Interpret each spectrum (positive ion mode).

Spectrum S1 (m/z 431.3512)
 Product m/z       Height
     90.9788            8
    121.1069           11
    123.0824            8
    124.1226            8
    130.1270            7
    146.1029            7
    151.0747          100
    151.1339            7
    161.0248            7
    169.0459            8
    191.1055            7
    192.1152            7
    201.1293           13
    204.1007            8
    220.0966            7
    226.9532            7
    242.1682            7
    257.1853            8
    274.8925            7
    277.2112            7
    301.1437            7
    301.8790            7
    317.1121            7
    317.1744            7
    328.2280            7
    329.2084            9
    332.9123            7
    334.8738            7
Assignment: Best ion formula, uncertain: C28H47O3+. It comes off at 468 s.
Annotated peaks: 151.0747 C9H11O2+; 191.1055 C12H15O2+

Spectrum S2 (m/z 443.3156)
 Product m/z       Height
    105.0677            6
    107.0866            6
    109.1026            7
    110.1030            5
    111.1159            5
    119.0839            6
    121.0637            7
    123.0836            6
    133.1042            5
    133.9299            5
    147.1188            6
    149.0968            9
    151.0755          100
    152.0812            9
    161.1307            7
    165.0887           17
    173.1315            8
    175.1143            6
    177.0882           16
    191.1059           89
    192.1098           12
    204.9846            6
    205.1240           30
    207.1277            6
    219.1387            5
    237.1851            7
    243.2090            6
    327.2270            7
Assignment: Best ion formula, uncertain: C28H43O4+. This scan alone may not settle the call. It comes off at 471 s.
Annotated peaks: 107.0866 C8H11+; 111.1159 C8H15+; 121.0637 C8H9O+; 149.0968 C10H13O+; 151.0755 C9H11O2+; 173.1315 C13H17+; 191.1059 C12H15O2+; 219.1387 C14H19O2+; 237.1851 C15H25O2+; 243.2090 C18H27+

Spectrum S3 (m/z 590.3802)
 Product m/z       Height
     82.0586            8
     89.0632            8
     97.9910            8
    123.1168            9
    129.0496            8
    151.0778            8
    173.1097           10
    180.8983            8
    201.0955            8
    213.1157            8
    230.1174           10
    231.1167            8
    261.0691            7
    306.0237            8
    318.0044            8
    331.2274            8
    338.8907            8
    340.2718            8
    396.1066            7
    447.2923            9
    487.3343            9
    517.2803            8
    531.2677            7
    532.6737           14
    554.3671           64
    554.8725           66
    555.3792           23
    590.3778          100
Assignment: Small ions: 123.1168 C9H15+. No confident formula. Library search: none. It comes off at 477 s.

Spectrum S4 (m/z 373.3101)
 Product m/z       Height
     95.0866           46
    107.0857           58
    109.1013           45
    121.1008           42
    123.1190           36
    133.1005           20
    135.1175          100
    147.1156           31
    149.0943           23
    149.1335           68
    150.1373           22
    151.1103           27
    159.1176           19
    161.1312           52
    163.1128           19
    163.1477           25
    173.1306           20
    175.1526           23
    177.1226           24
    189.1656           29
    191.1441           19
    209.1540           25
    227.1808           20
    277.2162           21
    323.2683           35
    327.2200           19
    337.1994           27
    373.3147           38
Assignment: Best ion formula, uncertain: C25H41O2+. Class: Steroids and steroid derivatives. It comes off at 488 s.
Annotated peaks: 95.0866 C7H11+; 107.0857 C8H11+; 109.1013 C8H13+; 121.1008 C9H13+; 133.1005 C10H13+; 135.1175 C10H15+; 147.1156 C11H15+; 149.1335 C11H17+; 159.1176 C12H15+; 161.1312 C12H17+; 163.1128 C11H15O+; 163.1477 C12H19+; 191.1441 C13H19O+; 209.1540 C13H21O2+; 227.1808 C17H23+; 277.2162 C18H29O2+ (C7H12 lost)
Candidates, with the chance of each: COC(=O)CCC(C)C1CCC2C3CCC4CC(O)CCC4(C)C3CCC12C as [M+H-H2O]+: 36%; COC(=O)CCC(C)C1CCC2C3C=CC4CCCCC4(C)C3CCC12C as [M+H]+: 9%; other: 55%

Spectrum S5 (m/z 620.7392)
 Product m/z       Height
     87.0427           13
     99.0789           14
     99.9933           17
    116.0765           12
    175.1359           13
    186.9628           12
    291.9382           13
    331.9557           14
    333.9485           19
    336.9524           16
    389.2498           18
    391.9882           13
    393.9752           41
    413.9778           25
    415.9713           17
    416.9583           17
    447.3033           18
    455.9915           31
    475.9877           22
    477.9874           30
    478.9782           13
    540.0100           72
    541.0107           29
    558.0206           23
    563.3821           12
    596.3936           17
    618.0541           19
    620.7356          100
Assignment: Small ions: 87.0427 C4H7O2+. No confident formula. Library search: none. It comes off at 514 s.

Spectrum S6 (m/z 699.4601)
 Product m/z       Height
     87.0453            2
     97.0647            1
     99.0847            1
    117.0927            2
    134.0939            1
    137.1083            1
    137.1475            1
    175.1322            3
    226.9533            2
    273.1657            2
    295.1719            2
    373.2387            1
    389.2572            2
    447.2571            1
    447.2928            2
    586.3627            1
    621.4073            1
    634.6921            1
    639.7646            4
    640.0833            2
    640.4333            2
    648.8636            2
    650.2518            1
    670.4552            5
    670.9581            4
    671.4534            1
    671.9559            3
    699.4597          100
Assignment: Small ions: 137.1083 C8H13N2+, 87.0453 C4H7O2+. No confident formula. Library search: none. It comes off at 517 s.

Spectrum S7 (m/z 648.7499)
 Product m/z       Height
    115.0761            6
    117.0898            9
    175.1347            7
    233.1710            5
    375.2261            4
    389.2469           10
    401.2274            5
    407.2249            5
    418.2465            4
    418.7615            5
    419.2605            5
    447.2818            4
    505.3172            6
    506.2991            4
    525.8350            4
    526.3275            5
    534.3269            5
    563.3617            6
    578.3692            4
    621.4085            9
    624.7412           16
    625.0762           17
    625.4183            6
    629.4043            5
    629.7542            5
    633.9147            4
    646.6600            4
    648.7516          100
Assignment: Small ions: 115.0761 C6H11O2+. No confident formula. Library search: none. It comes off at 566 s.

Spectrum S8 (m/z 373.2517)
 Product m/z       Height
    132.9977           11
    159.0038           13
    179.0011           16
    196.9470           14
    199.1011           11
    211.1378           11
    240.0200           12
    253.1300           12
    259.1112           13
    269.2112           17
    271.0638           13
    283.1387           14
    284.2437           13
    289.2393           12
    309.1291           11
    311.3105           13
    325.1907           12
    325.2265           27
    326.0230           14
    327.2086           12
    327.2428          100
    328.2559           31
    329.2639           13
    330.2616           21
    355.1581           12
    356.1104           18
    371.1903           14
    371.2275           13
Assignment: Mass differences fit CO2 to 329.2639, C2H6O to 327.2086. No confident formula. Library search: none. It comes off at 690 s.

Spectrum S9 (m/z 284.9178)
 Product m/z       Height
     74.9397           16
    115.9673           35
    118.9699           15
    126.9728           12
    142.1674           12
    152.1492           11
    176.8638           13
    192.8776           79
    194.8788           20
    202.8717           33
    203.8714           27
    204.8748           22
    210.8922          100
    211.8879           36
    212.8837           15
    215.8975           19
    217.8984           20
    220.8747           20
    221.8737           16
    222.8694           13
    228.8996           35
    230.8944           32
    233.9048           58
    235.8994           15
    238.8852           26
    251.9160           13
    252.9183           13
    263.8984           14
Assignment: Likely inorganic or metal-containing ion. This scan alone may not settle the call. It comes off at 764 s.

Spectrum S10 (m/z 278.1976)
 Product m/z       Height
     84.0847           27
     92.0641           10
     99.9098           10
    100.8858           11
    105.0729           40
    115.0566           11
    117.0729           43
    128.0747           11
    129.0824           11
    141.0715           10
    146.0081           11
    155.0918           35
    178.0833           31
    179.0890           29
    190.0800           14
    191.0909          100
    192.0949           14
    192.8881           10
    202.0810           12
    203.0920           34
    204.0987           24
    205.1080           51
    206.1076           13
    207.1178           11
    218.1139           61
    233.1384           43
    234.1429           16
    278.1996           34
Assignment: Mass differences fit C2H7N to 233.1384. No confident formula. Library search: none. It comes off at 795 s.

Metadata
Species: Mus musculus
MS platform: maXis
Treatment stage: Post-treatment
Time: day after treatment: d8
Method: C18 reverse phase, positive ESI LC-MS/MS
Material: feces
Treatment: 2FL in drinking water
